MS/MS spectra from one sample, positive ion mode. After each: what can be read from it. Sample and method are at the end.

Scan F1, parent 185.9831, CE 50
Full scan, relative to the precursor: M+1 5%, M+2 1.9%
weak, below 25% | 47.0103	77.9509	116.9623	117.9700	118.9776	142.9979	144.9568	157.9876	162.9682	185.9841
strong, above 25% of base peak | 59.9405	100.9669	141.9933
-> Likely inorganic or metal-containing ion. Retention time: 16.5 min.

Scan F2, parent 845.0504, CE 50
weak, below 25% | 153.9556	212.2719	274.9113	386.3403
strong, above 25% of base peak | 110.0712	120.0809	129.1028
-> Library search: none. Formula: undetermined. Retention time: 16.5 min.

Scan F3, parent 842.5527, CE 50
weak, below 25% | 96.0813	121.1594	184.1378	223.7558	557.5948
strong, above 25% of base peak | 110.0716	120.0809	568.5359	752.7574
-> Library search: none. Formula: undetermined. Retention time: 16.5 min.

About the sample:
MS platform: Thermo Orbitrap Exploris 240
Run type: pooled QC
Sample: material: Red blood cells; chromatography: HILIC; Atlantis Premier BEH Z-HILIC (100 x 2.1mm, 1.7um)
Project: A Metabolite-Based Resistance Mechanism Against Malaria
